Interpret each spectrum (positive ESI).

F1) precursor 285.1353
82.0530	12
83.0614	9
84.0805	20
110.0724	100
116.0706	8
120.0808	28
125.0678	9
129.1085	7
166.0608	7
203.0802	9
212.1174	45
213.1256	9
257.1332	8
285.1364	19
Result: Ion formula probably C15H17N4O2+. (p = 0.58). tR 1.9 min.
Chance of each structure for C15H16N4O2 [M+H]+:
  CYCLO(-HIS-PHE), O=C1NC(Cc2cnc[nH]2)C(=O)NC1Cc1ccccc1, p=39%
  something else, p=61%
Assigned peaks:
  285.1364 precursor
  212.1174 C13H14N3+
  166.0608 C7H8N3O2+
  120.0808 C8H10N+
  116.0706 C5H10NO2+
  84.0805 C5H10N+

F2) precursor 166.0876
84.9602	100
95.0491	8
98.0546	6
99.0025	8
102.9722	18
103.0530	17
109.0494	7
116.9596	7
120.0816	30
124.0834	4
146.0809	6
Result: Precursor loses CH2O2 to 120.0816. By mass alone: 146.0809 C6H12NO3+, 120.0816 C8H10N+. Possible markers: 120.0816 (phenylalanine immonium). Formula: undetermined. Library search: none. tR 1.9 min.

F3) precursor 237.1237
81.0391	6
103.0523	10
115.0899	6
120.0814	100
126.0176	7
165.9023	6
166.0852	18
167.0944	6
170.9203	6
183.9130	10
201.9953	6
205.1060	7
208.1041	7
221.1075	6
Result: C12H17N2O3+; most likely C12H16N2O3 as [M+H]+. No structure assigned. Class: Carboxylic acids and derivatives. (p = 0.87). tR 1.9 min.
Chance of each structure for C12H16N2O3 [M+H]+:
  beta-Ala-Phe, NCCC(=O)NC(Cc1ccccc1)C(=O)O, p=18%
  Ala-phe, CC(N)C(=O)NC(Cc1ccccc1)C(=O)O, p=11%
  2-(ethylcarbamoylamino)-3-phenylpropanoic acid, CCNC(=O)NC(Cc1ccccc1)C(=O)O, p=4%
  something else, p=67%
Assigned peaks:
  126.0176 C5H4NO3+
  120.0814 C8H10N+

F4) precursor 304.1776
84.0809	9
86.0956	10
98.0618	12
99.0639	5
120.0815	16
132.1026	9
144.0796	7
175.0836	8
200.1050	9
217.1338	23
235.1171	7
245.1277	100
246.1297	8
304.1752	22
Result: Likely N=C(N)NCCCC1NC(=O)C(Cc2ccccc2)NC1=O or a close isomer (C15H21N5O2, [M+H]+). Class: Carboxylic acids and derivatives. (p = 0.73). tR 1.9 min.
Chance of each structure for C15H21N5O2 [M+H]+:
  N=C(N)NCCCC1NC(=O)C(Cc2ccccc2)NC1=O, p=73%
  something else, p=27%
Assigned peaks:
  304.1752 precursor
  245.1277 C14H17N2O2+
  217.1338 C13H17N2O+
  132.1026 C6H14NO2+
  120.0815 C8H10N+
  86.0956 C5H12N+
  84.0809 C5H10N+

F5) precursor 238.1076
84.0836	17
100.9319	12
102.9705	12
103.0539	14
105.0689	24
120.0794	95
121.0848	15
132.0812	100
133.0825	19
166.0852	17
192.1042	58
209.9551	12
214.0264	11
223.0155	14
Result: The ion is C12H16NO4+. A better scan would help confirm this. tR 2.0 min.

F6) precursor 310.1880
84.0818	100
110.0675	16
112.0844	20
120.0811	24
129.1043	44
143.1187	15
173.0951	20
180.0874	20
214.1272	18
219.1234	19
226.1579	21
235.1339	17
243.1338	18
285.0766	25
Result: Precursor loses C3H9NO2 to 219.1234. By mass alone: 143.1187 C7H15N2O+, 120.0811 C8H10N+. Possible markers: 120.0811 (phenylalanine immonium). Formula: undetermined. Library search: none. tR 2.2 min.

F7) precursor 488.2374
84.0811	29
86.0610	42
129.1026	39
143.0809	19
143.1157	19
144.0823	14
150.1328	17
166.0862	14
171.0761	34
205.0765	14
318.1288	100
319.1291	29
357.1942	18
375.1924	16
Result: Ion formula probably C20H34N5O9+. A better scan would help confirm this. (p = 0.77). tR 2.2 min.
Chance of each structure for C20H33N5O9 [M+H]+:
  CC(C)CC(NC(=O)CN)C(=O)N1CC(O)CC1C(=O)NCC(=O)NC(CCC(=O)O)C(=O)O, p=28%
  something else, p=72%
Assigned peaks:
  357.1942 C19H25N4O3+
  318.1288 C12H20N3O7+
  205.0765 C14H9N2+
  171.0761 C7H11N2O3+
  166.0862 C9H12NO2+
  143.0809 C6H11N2O2+
  129.1026 C6H13N2O+
  86.0610 C4H8NO+
  84.0811 C5H10N+

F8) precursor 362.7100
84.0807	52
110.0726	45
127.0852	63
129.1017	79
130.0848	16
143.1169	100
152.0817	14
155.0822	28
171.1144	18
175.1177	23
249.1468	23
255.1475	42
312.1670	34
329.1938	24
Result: By mass alone: 84.0807 C5H10N+. Possible markers: 84.0807 (lysine or pipecolate immonium). Formula: undetermined. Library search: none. tR 2.2 min.

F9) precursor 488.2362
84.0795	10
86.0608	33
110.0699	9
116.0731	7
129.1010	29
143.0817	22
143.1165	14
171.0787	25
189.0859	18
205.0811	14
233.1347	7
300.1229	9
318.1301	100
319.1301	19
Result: C20H34N5O9+; most likely C20H33N5O9 as [M+H]+. No structure assigned. (p = 0.72). tR 2.2 min.
Chance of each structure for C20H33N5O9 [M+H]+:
  CC(C)CC(NC(=O)CN)C(=O)N1CC(O)CC1C(=O)NCC(=O)NC(CCC(=O)O)C(=O)O, p=25%
  CCC(C)C(NC(=O)CN)C(=O)N1CC(O)CC1C(=O)NCC(=O)NC(CCC(=O)O)C(=O)O (in silico), p=3%
  something else, p=72%
Assigned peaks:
  318.1301 C12H20N3O7+
  300.1229 C17H18NO4+
  205.0811 C7H13N2O5+
  171.0787 C10H9N3+•
  143.0817 C6H11N2O2+
  86.0608 C4H8NO+

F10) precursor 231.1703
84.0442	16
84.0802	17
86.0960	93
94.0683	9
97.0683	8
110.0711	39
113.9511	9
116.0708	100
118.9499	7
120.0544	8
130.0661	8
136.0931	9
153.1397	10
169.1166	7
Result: C11H23N2O3+; most likely C11H22N2O3 as [M+H]+. No structure assigned. Class: Carboxylic acids and derivatives. (p = 0.80). tR 2.2 min.
Assigned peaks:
  116.0708 C5H10NO2+
  86.0960 C5H12N+
  84.0802 C5H10N+
  84.0442 C4H6NO+

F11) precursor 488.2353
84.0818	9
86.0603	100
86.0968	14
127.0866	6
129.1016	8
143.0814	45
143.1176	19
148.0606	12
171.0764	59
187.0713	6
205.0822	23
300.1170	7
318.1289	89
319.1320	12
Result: [M+H]+ of C20H33N5O9; a weak lead is CC(C)CC(NC(=O)CN)C(=O)N1CC(O)CC1C(=O)NCC(=O)NC(CCC(=O)O)C(=O)O or something close to it. (p = 0.52). tR 2.3 min.
Chance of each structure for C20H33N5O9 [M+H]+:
  CC(C)CC(NC(=O)CN)C(=O)N1CC(O)CC1C(=O)NCC(=O)NC(CCC(=O)O)C(=O)O, p=41%
  CCC(C)C(NC(=O)CN)C(=O)N1CC(O)CC1C(=O)NCC(=O)NC(CCC(=O)O)C(=O)O (in silico), p=4%
  something else, p=55%
Assigned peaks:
  318.1289 C12H20N3O7+
  205.0822 C7H13N2O5+
  187.0713 C7H11N2O4+
  171.0764 C7H11N2O3+
  148.0606 C5H10NO4+
  143.1176 C7H15N2O+
  143.0814 C6H11N2O2+
  129.1016 C6H13N2O+
  127.0866 C6H11N2O+
  86.0968 C5H12N+
  86.0603 C4H8NO+

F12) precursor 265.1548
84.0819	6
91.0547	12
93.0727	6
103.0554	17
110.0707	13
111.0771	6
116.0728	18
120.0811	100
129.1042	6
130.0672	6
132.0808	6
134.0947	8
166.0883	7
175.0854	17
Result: C14H21N2O3+; most likely C14H20N2O3 as [M+H]+. No structure assigned. Class: Carboxylic acids and derivatives. (p = 0.82). tR 2.4 min.
Assigned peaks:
  132.0808 C9H10N+
  120.0811 C8H10N+
  91.0547 C7H7+

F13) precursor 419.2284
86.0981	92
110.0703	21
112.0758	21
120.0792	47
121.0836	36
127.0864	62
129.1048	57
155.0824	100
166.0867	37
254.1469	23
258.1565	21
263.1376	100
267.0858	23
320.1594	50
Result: Ion formula probably C21H31N4O5+. (p = 0.56). tR 2.6 min.
Assigned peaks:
  320.1594 C16H22N3O4+
  267.0858 C11H13N3O5+•
  263.1376 C14H19N2O3+
  166.0867 C9H12NO2+
  155.0824 C7H11N2O2+
  127.0864 C6H11N2O+
  112.0758 C6H10NO+
  110.0703 C5H8N3+

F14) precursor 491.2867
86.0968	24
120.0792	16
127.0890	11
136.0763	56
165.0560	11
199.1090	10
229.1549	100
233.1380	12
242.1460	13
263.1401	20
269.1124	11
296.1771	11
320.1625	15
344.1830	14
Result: Ion formula probably C25H39N4O6+. (p = 0.78). tR 2.6 min.
Chance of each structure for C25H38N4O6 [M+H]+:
  tyrosyl-l-valyl-l-prolyl-l-leucine, CC(C)CC(NC(=O)C1CCCN1C(=O)C(NC(=O)C(N)Cc1ccc(O)cc1)C(C)C)C(=O)O, p=32%
  CCC(C)C(NC(=O)C1CCCN1C(=O)C(NC(=O)C(N)Cc1ccc(O)cc1)C(C)C)C(=O)O (in silico), p=3%
  something else, p=65%
Assigned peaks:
  344.1830 C15H26N3O6+
  320.1625 C18H24O5+•
  269.1124 C12H17N2O5+
  263.1401 C14H19N2O3+
  233.1380 C11H21O5+
  229.1549 C11H21N2O3+
  136.0763 C8H10NO+
  86.0968 C5H12N+

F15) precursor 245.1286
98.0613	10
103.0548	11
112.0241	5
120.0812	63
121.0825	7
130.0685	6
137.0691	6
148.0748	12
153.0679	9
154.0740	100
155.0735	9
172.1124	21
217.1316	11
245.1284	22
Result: Likely cyclo(L-Phe-D-Pro), O=C1NC(Cc2ccccc2)C(=O)N2CCCC12 or a close isomer (C14H16N2O2, [M+H]+). Class: Carboxylic acids and derivatives. (p = 0.81). tR 2.7 min.
Chance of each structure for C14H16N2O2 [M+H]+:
  cyclo(L-Phe-D-Pro), O=C1NC(Cc2ccccc2)C(=O)N2CCCC12, p=81%
  something else, p=19%
Assigned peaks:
  245.1284 precursor
  172.1124 C12H14N+
  154.0740 C7H10N2O2+•
  148.0748 C9H10NO+
  120.0812 C8H10N+
  103.0548 C8H7+

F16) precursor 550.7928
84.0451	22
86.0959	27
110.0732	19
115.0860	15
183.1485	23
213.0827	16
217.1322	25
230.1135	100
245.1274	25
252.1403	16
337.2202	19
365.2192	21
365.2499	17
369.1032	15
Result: By mass alone: 115.0860 C5H11N2O+, 86.0959 C5H12N+, 84.0451 C4H6NO+. Possible markers: 86.0959 (leucine or isoleucine immonium), 84.0451 (glutamate or glutamine fragment). Formula: undetermined. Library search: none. tR 2.9 min.

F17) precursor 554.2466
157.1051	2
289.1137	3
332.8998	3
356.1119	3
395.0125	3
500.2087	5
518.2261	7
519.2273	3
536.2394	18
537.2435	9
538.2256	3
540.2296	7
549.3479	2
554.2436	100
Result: Precursor loses 2 H2O to 518.2261. Candidate ion formulas, none certain: C27H35F3N3O6+ (score 0.11, explains 68%). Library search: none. tR 3.9 min.

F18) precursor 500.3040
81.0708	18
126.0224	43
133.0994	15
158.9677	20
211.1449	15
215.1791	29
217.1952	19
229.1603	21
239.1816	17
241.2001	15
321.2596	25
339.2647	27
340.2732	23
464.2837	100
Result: [M+H]+ of C26H45NO6S; a weak lead is Taurodeoxycholic acid, CC(CCC(=O)NCCS(=O)(=O)O)C1CCC2C3CCC4CC(O)CCC4(C)C3CC(O)C12C or something close to it. Class: Steroids and steroid derivatives. (p = 0.68). tR 4.7 min.
Chance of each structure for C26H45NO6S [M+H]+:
  Taurodeoxycholic acid, CC(CCC(=O)NCCS(=O)(=O)O)C1CCC2C3CCC4CC(O)CCC4(C)C3CC(O)C12C, p=26%
  CC(CCC(=O)NCCS(=O)(=O)O)C1CCC2C1C(C)CC1C2C(O)CC2CC(O)CCC21C, p=10%
  Taurochenodeoxycholic acid, CC(CCC(=O)NCCS(=O)(=O)O)C1CCC2C3C(O)CC4CC(O)CCC4(C)C3CCC12C, p=4%
  something else, p=60%
Assigned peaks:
  464.2837 C26H42NO4S+
  321.2596 C21H37S+
  239.1816 C15H27S+
  217.1952 C16H25+
  215.1791 C16H23+
  126.0224 C2H8NO3S+
  81.0708 C6H9+

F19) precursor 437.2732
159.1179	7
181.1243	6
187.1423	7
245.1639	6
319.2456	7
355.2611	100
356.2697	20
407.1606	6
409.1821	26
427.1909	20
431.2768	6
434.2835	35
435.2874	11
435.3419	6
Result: Ion formula probably C25H41O4S+. A better scan would help confirm this. (p = 0.75). tR 4.9 min.
Assigned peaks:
  356.2697 C24H36O2+•
  355.2611 C24H35O2+
  319.2456 C21H35S+

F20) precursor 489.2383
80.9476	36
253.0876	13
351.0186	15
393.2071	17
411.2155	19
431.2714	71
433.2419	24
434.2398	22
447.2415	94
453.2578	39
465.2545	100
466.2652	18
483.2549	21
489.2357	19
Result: Formula: undetermined. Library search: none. tR 4.9 min.

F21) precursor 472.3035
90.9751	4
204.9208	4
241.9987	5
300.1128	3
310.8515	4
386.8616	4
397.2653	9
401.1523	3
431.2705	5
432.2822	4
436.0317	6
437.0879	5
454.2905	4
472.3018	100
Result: Ion formula probably C26H43NNaO5+. tR 5.1 min.

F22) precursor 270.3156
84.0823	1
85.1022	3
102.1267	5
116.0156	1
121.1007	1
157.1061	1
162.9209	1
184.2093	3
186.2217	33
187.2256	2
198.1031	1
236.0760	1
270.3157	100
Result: The ion is C18H40N+. Class: Organonitrogen compounds. A better scan would help confirm this. (p = 0.98). tR 5.4 min.
Assigned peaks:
  270.3157 precursor
  186.2217 C12H28N+

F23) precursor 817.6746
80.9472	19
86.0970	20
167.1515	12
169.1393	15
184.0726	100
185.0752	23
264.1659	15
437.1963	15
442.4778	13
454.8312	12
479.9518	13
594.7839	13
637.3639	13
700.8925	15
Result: Ion formula probably C46H94N2O7P+. A better scan would help confirm this. Some main peaks are unassigned, so the spectrum may be mixed. tR 5.4 min.

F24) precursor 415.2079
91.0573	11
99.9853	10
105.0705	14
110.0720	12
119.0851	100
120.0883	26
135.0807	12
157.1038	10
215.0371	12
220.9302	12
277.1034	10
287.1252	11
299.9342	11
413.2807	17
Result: [M+Na]+ of C22H32O6, probably CC(=O)OC1(C)C(OC(=O)C2(C)OC2C)CCC2(C)CC(=O)C(=C(C)C)CC21. A better scan would help confirm this. (p = 0.76). tR 5.4 min.
Chance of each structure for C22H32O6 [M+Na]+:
  CC(=O)OC1(C)C(OC(=O)C2(C)OC2C)CCC2(C)CC(=O)C(=C(C)C)CC21, p=76%
  something else, p=24%
Assigned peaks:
  287.1252 C15H20NaO4+
  277.1034 C13H18NaO5+
  135.0807 C9H11O+
  119.0851 C9H11+
  105.0705 C8H9+

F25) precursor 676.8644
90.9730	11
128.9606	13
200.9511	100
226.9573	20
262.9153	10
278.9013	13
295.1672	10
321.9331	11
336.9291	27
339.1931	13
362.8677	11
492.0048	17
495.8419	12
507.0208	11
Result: Reads as inorganic or metal-containing ion. (p = 0.65). tR 6.2 min.

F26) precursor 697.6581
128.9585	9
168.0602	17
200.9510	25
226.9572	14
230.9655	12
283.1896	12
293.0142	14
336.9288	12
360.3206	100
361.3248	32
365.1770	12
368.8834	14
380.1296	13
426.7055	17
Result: The ion is C44H86N2NaO2+. A better scan would help confirm this. tR 6.2 min.

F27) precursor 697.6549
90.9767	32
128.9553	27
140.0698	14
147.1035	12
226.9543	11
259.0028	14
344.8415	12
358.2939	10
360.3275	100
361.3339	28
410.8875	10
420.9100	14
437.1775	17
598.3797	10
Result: Ion formula probably C44H86N2NaO2+. A better scan would help confirm this. (p = 0.87). tR 6.2 min.
Assigned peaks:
  361.3339 C24H43NO+•
  360.3275 C24H42NO+
  147.1035 C10H13N+•
  140.0698 C7H10NO2+

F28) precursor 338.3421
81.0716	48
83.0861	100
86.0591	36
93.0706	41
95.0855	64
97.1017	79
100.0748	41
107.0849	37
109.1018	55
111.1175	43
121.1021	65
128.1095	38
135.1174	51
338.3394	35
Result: C22H44NO+; most likely C22H43NO as [M+H]+. No structure assigned. Class: Fatty Acyls. (p = 0.93). tR 6.2 min.
Assigned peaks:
  338.3394 precursor
  135.1174 C10H15+
  121.1021 C9H13+
  111.1175 C8H15+
  109.1018 C8H13+
  107.0849 C8H11+
  100.0748 C5H10NO+
  97.1017 C7H13+
  95.0855 C7H11+
  93.0706 C7H9+
  86.0591 C4H8NO+
  83.0861 C6H11+

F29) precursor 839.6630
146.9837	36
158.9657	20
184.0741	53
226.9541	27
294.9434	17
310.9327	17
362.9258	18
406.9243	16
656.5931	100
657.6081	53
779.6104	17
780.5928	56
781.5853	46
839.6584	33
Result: Ion formula probably C48H92N2O7P+. tR 6.3 min.

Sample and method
Instrument: maXis
Study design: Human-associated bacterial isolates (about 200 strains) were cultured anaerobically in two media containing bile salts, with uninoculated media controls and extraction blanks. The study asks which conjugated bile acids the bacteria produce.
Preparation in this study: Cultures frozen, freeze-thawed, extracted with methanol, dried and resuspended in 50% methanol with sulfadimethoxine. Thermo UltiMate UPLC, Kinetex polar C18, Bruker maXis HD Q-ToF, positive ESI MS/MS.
Sample metadata: strain: Propionibacterium acnes HL002PA3; time: 72 h anaerobic incubation; extract: methanol; run type: medium control; method: polar C18 reverse phase, positive ESI, maXis Q-ToF; medium: fecal culture medium with bile salts
Project: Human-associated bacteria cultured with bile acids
